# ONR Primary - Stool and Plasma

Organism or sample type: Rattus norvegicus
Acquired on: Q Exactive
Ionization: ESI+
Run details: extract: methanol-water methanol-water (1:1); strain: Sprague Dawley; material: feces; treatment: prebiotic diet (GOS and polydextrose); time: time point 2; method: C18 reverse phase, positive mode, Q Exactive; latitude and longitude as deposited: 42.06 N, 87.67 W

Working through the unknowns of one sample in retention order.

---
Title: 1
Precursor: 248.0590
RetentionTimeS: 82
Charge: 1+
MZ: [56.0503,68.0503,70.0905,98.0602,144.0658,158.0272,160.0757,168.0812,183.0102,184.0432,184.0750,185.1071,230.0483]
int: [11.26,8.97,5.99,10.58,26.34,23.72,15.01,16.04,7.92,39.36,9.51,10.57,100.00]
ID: Neutral losses: H2O to 230.0483, CH2O2 + H2O to 184.0432. Candidate ion formulas, none certain: C9H14NO5S+, score 0.60. The first would be C9H13NO5S as [M+H]+. Assuming C9H14NO5S+: fragments: 230.0483 C9H12NO4S+, 184.0432 C8H10NO2S+, 158.0272 C6H8NO2S+, 144.0658 C6H10NO3+, 98.0602 C5H8NO+, 68.0503 C4H6N+, 56.0503 C3H6N+.

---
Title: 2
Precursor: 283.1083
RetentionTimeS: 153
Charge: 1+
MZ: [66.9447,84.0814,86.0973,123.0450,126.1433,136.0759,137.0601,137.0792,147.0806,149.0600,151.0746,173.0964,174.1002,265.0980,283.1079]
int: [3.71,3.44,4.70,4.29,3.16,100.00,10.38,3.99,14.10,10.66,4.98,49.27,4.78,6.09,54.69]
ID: Small ions: 137.0601 C8H9O2+, 136.0759 C8H10NO+. Often a marker: 136.0759 (tyrosine immonium); isomers are possible. Candidate ion formulas, none certain: C16H15N2O3+, score 0.42.

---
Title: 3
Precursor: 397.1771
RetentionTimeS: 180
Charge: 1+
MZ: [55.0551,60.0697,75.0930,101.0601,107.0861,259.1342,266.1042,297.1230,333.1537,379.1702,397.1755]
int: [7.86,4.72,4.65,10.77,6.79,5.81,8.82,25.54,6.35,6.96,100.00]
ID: Small ions: 107.0861 C8H11+, 101.0601 C5H9O2+.

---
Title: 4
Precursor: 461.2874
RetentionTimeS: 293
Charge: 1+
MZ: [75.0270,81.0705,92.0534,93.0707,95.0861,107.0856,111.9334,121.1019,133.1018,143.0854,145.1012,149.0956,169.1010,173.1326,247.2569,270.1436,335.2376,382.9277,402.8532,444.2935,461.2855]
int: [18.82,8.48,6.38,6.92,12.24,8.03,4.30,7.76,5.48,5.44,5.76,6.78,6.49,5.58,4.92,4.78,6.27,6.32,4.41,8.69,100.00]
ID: Small ions: 173.1326 C13H17+, 169.1010 C13H13+, 145.1012 C11H13+, 143.0854 C11H11+, 133.1018 C10H13+, 121.1019 C9H13+, 107.0856 C8H11+, 95.0861 C7H11+, 81.0705 C6H9+.

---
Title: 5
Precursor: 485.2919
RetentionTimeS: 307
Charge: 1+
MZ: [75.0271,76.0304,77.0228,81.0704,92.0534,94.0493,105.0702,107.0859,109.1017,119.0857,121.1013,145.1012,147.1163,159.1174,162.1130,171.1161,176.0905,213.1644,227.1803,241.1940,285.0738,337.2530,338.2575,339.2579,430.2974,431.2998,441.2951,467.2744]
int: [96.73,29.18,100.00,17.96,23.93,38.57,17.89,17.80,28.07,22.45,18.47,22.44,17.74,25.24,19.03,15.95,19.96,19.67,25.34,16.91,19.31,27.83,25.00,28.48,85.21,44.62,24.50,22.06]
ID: Small ions: 162.1130 C7H16NO3+, 159.1174 C12H15+, 145.1012 C11H13+, 121.1013 C9H13+, 119.0857 C9H11+, 109.1017 C8H13+, 107.0859 C8H11+, 105.0702 C8H9+, 81.0704 C6H9+.

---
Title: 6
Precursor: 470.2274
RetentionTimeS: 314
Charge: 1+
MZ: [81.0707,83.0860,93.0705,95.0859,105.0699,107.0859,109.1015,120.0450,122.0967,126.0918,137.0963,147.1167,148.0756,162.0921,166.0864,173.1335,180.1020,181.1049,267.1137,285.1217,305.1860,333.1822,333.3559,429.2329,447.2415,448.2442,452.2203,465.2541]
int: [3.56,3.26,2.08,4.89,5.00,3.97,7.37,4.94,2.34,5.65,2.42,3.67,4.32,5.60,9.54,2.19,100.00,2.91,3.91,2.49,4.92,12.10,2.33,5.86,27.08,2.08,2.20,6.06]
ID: Small ions: 126.0918 C7H12NO+, 109.1015 C8H13+, 105.0699 C8H9+. Candidate ion formulas, none certain: C25H32N3O6+, score 0.17.

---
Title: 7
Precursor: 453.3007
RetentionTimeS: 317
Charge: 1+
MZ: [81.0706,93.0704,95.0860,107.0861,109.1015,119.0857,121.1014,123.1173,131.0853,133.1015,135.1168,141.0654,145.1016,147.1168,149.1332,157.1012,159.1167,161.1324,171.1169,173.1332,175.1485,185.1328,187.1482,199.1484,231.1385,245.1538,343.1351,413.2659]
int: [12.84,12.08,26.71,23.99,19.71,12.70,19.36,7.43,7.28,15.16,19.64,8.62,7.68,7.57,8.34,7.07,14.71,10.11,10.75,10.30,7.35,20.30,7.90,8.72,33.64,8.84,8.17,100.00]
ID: Small ions: 173.1332 C13H17+, 171.1169 C13H15+, 161.1324 C12H17+, 159.1167 C12H15+, 157.1012 C12H13+, 149.1332 C11H17+, 147.1168 C11H15+, 145.1016 C11H13+, 135.1168 C10H15+, 133.1015 C10H13+, 131.0853 C10H11+, 123.1173 C9H15+, 121.1014 C9H13+, 119.0857 C9H11+, 109.1015 C8H13+, 107.0861 C8H11+, 95.0860 C7H11+, 93.0704 C7H9+, 81.0706 C6H9+.
